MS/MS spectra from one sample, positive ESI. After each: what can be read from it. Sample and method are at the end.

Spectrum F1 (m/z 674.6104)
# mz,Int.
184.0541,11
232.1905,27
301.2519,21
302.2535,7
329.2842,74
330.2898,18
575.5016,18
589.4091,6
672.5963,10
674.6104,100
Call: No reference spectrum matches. Tentative formulas, best first: C43H80NO4+ (50% of fragment height). Under C43H80NO4+: main product ions: 575.5016 C37H67O4+, 329.2842 C23H37O+, 301.2519 C21H33O+, 232.1905 C12H26NO3+. Retention time: 5.9 min.

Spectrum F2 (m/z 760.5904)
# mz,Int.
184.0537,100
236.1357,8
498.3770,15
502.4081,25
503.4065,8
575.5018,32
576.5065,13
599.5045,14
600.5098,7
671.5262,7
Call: Best ion formula, uncertain: C42H83NO8P+. A better scan would help confirm this. Retention time: 7.2 min.

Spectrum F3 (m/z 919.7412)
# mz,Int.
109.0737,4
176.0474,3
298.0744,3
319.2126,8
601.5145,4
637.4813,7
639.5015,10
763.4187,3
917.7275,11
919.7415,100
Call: Best ion formula, uncertain: C57H100NaO7+. A better scan would help confirm this. Retention time: 7.7 min.
Peak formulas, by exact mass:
  m/z 919.7415 C57H100NaO7+ precursor
  m/z 639.5015 C41H67O5+
  m/z 601.5145 C37H70NaO4+
  m/z 319.2126 C16H31O6+
  m/z 176.0474 C10H8O3+•

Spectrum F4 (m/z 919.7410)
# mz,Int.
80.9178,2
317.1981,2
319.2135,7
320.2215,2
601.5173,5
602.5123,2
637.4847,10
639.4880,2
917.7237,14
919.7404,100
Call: Best ion formula, uncertain: C57H100NaO7+. A better scan would help confirm this. Retention time: 8.5 min.

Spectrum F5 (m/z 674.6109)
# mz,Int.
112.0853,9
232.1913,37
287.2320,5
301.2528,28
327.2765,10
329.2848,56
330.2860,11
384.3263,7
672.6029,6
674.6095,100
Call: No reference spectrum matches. Tentative formulas, best first: C43H80NO4+ (58% of fragment height). Under C43H80NO4+: fragments: 329.2848 C23H37O+, 301.2528 C21H33O+, 232.1913 C12H26NO3+. Retention time: 9.8 min.

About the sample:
Organism: Laccaria laccata
Instrument: impact HD
Run details: setting: wild collected, mushroom festival, rural; extract: methanol; material: mushroom fruiting body tissue
Study: Mount Pisgah Mushrooms 2019 Samples
